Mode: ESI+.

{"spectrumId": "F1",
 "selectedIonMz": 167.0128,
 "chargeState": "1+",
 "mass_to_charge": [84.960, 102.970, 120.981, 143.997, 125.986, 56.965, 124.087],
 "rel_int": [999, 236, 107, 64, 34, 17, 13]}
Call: Reads as inorganic or metal-containing ion. Elutes at 2.7 min.

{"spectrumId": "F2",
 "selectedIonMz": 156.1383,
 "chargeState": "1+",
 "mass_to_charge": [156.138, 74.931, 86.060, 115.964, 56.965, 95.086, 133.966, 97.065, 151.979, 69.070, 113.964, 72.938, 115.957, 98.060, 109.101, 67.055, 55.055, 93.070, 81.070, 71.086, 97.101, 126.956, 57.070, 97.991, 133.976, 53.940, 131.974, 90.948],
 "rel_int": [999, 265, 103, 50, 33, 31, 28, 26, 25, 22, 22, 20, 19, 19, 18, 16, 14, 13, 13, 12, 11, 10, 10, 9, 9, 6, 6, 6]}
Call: Main product ions: 95.086 C7H11+, 86.060 C4H8NO+. Likely formula C9H17NO ([M+H]+, ion C9H18NO+). Elutes at 2.7 min.

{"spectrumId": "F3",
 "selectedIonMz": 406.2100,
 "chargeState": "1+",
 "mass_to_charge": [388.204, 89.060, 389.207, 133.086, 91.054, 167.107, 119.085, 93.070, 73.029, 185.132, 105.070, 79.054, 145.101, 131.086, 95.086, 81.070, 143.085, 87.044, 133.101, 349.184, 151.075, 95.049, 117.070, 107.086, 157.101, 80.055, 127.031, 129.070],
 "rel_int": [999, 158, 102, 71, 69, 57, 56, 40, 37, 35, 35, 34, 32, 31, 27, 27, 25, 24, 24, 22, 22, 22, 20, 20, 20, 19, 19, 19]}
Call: By mass alone: 119.085 C9H11+, 91.054 C7H7+, 89.060 C4H9O2+. Commonly read as 89.060 (polyethylene glycol unit), though other structures fit. Formula: undetermined. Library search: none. Elutes at 2.7 min.

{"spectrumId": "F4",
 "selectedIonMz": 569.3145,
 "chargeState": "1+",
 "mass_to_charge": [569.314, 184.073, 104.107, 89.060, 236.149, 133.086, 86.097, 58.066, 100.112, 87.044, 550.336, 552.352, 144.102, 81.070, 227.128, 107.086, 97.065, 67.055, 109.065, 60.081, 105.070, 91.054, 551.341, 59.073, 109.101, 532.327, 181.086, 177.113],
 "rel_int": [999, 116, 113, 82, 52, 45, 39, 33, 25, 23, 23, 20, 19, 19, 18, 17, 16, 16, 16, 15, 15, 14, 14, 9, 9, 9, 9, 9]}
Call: By mass alone: 104.107 C5H14NO+, 100.112 C6H14N+, 89.060 C4H9O2+, 86.097 C5H12N+, 58.066 C3H8N+. Commonly read as 104.107 (choline), 89.060 (polyethylene glycol unit), though other structures fit. Formula: undetermined. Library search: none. Elutes at 2.7 min.

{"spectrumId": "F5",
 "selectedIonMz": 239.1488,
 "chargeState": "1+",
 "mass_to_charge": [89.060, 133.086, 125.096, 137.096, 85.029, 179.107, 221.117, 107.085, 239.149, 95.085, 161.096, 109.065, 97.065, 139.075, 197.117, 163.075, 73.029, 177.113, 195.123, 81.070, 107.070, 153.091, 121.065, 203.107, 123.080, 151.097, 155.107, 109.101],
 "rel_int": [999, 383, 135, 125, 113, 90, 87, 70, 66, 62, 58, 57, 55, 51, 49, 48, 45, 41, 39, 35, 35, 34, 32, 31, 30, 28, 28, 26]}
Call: Fragment formulas: 125.096 C8H13O+, 89.060 C4H9O2+. [M+H]+ of C10H22O6, probably pentaethylene glycol, OCCOCCOCCOCCOCCO. Elutes at 2.7 min.
Candidates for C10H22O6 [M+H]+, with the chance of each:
pentaethylene glycol, OCCOCCOCCOCCOCCO (0.84)
other (0.16)

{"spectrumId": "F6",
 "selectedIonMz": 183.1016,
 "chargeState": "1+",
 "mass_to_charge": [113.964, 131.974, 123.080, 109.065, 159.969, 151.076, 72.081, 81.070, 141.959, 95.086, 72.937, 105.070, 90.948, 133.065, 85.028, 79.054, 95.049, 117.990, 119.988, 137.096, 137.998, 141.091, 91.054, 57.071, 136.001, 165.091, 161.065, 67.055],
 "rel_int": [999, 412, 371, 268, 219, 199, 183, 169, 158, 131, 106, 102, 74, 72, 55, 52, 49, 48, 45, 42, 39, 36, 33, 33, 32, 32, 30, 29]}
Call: Mass differences fit CH4O to 151.076, C2H4O2 to 123.080. The ion is C10H15O3+. A better scan would help confirm this. Much of the strong signal is not assigned to this ion. Elutes at 2.7 min.

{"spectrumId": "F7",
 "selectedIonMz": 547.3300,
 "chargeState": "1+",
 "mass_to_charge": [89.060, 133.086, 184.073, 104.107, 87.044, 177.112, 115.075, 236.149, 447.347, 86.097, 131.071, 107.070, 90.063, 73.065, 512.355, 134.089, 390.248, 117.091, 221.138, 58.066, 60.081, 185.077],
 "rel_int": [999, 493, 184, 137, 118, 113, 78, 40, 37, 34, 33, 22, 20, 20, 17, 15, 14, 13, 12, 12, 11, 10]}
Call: Fragment formulas: 177.112 C8H17O4+, 89.060 C4H9O2+, 87.044 C4H7O2+. [M+H]+ of C24H50O13, probably dodecaethylene glycol, OCCOCCOCCOCCOCCOCCOCCOCCOCCOCCOCCOCCO. Likely class: Organooxygen compounds. Elutes at 2.7 min.
Candidates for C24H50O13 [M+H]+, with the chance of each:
dodecaethylene glycol, OCCOCCOCCOCCOCCOCCOCCOCCOCCOCCOCCOCCO (0.82)
other (0.18)

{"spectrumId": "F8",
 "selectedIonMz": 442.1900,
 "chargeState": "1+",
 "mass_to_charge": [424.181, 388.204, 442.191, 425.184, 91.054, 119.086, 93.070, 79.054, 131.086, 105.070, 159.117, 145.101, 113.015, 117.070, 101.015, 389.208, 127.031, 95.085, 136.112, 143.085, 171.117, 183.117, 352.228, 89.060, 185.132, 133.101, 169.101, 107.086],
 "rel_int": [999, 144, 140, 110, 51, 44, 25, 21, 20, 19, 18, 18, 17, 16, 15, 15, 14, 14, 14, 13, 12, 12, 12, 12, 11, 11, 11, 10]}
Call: Mass differences fit H2O to 424.181. By mass alone: 91.054 C7H7+. Tentative formulas, best first: C23H34Cl2NO3+ (score 0.12, explains 89%). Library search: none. Elutes at 2.7 min.

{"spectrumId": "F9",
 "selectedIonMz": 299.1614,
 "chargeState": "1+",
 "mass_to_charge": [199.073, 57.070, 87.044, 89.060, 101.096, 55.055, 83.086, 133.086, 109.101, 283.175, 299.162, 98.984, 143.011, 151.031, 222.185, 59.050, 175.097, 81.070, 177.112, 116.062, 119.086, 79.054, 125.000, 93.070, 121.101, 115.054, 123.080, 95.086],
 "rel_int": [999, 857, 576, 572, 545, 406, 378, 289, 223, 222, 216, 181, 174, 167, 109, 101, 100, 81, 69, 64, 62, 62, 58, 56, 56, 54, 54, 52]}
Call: Main product ions: 199.073 C6H16O5P+, 101.096 C6H13O+, 89.060 C4H9O2+, 87.044 C4H7O2+, 57.070 C4H9+, 55.055 C4H7+. Tentatively Bis(2-butoxyethyl) hydrogen phosphate, CCCCOCCOP(=O)(O)OCCOCCCC (C12H27O6P, [M+H]+). Elutes at 2.7 min.
Candidates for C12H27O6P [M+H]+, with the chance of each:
Bis(2-butoxyethyl) hydrogen phosphate, CCCCOCCOP(=O)(O)OCCOCCCC (0.52)
bis(2-butan-2-yloxyethyl) hydrogen phosphate, CCC(C)OCCOP(=O)(O)OCCOC(C)CC (0.08)
bis[2-(2-methylpropoxy)ethyl] hydrogen phosphate, CC(C)COCCOP(=O)(O)OCCOCC(C)C (0.07)
bis(3-propoxypropyl) hydrogen phosphate, CCCOCCCOP(=O)(O)OCCCOCCC (0.04)
other (0.29)

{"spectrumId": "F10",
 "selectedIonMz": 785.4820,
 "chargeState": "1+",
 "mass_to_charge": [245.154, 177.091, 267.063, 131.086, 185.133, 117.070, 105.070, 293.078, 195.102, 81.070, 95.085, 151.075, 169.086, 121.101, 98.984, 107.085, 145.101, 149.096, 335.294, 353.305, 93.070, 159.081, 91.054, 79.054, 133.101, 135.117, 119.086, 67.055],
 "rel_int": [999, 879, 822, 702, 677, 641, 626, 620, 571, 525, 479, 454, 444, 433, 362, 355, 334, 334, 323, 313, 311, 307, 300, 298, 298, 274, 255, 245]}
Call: By mass alone: 131.086 C10H11+, 117.070 C9H9+, 105.070 C8H9+, 95.085 C7H11+, 81.070 C6H9+. Formula: undetermined. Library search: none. Elutes at 2.8 min.

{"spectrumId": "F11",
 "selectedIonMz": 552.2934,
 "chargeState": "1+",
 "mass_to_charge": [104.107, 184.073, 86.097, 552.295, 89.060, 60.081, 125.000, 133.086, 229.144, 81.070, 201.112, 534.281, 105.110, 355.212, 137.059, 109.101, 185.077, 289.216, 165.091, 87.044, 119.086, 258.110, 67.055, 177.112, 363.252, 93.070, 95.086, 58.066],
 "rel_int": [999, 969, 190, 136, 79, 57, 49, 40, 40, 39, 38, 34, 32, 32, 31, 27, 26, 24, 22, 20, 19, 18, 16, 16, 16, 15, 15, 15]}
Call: Tentative formulas, best first: C25H47NO10P+ (score 0.79, explains 94%); C30H43NNaO7+ (score 0.18, explains 94%). Top candidate: [M+H]+ of C25H46NO10P. Assuming C25H47NO10P+: fragment formulas: 184.073 C5H15NO4P+, 104.107 C5H14NO+. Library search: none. Elutes at 2.8 min.

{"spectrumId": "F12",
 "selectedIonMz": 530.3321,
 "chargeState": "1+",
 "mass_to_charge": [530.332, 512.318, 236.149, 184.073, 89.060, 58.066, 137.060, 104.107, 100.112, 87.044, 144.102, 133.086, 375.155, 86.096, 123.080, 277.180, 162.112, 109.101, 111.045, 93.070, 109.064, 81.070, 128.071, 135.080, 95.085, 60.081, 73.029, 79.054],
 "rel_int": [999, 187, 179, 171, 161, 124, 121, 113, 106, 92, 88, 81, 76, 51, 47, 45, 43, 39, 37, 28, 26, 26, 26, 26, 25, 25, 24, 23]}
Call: By mass alone: 137.060 C8H9O2+, 104.107 C5H14NO+, 100.112 C6H14N+, 89.060 C4H9O2+, 58.066 C3H8N+. Commonly read as 104.107 (choline), 89.060 (polyethylene glycol unit), though other structures fit. Formula: undetermined. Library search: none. Elutes at 2.9 min.

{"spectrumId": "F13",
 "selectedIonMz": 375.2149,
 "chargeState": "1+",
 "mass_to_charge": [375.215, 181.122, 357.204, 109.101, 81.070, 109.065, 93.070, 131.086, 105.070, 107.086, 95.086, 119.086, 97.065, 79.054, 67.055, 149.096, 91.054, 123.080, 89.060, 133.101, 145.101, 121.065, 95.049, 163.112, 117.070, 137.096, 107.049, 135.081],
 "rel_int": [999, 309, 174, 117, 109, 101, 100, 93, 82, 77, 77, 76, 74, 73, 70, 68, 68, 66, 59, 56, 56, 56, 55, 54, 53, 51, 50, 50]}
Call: Mass differences fit H2O to 357.204. The ion is C22H31O5+. A better scan would help confirm this. Elutes at 2.9 min.

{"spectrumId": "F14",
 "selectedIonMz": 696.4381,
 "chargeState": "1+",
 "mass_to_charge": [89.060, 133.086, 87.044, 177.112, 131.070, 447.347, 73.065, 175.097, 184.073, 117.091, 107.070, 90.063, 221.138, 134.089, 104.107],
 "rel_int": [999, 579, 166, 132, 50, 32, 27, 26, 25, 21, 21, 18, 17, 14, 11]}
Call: Fragments: 89.060 C4H9O2+, 87.044 C4H7O2+. [M+NH4]+ of C30H62O16, probably HO-PEG15-OH, OCCOCCOCCOCCOCCOCCOCCOCCOCCOCCOCCOCCOCCOCCOCCO. Elutes at 3.0 min.
Candidates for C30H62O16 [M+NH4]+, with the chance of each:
HO-PEG15-OH, OCCOCCOCCOCCOCCOCCOCCOCCOCCOCCOCCOCCOCCOCCOCCO (0.89)
other (0.11)

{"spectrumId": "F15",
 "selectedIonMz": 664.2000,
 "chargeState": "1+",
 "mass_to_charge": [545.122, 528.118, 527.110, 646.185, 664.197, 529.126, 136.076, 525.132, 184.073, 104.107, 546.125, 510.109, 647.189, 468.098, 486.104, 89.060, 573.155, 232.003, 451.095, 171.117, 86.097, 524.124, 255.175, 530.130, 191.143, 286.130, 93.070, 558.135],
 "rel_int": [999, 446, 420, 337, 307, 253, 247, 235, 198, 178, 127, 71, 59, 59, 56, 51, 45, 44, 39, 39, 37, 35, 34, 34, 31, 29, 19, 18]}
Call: By mass alone: 136.076 C8H10NO+, 104.107 C5H14NO+, 89.060 C4H9O2+. Commonly read as 136.076 (tyrosine immonium), 104.107 (choline), though other structures fit. Formula: undetermined. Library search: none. Elutes at 3.0 min.

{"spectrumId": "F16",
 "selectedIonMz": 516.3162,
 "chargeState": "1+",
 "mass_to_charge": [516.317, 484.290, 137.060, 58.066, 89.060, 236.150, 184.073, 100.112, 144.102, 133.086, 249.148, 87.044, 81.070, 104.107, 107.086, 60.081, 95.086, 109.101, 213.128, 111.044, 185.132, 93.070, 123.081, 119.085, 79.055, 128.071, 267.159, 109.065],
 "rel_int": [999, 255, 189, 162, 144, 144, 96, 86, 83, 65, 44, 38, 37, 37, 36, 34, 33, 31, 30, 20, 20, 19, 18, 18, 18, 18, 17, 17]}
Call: Mass differences fit CH4O to 484.290. Tentative formulas, best first: C26H46NO9+ (score 0.81, explains 97%). Assuming C26H46NO9+: assigned ions: 484.290 C25H42NO8+, 137.060 C8H9O2+, 89.060 C4H9O2+, 58.066 C3H8N+. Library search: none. Elutes at 3.0 min.

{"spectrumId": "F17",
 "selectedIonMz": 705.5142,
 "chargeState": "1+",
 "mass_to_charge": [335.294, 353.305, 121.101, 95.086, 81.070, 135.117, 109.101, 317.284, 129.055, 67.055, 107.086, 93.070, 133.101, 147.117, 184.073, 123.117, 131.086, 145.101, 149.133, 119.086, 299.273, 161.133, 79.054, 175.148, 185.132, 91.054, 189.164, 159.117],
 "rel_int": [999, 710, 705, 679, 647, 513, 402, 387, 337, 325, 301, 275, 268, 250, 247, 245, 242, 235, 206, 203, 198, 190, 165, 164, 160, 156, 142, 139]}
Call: Tentative formulas, best first: C38H73O11+ (score 0.82, explains 100%). Top candidate: [M+H]+ of C38H72O11. Assuming C38H73O11+: fragments: 353.305 C22H41O3+, 335.294 C22H39O2+, 121.101 C9H13+, 95.086 C7H11+. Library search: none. Elutes at 3.0 min.

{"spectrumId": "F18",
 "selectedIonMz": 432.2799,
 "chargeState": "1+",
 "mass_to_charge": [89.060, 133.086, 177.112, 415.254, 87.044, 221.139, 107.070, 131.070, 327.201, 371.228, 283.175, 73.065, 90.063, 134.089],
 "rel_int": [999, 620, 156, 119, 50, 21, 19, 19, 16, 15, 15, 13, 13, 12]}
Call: Mass differences fit NH3 to 415.254. Peaks explained: 415.254 C18H39O10+, 177.112 C8H17O4+, 89.060 C4H9O2+. [M+NH4]+ of C18H38O10, probably Nonaethylene glycol, OCCOCCOCCOCCOCCOCCOCCOCCOCCO. Likely class: Organooxygen compounds. Elutes at 3.0 min.
Candidates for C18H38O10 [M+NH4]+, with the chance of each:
Nonaethylene glycol, OCCOCCOCCOCCOCCOCCOCCOCCOCCO (0.88)
other (0.12)

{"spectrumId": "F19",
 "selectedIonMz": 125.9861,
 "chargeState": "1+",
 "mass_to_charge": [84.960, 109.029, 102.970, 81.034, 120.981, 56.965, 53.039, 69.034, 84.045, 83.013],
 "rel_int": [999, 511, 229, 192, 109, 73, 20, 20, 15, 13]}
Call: Reads as inorganic or metal-containing ion. Elutes at 3.0 min.

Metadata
Source given for the study: environmental samples
Instrument: Q Exactive
Preparation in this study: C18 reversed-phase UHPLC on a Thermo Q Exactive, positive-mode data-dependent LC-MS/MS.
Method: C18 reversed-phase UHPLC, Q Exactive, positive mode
Title: EMP 500 Metabolomics
MassIVE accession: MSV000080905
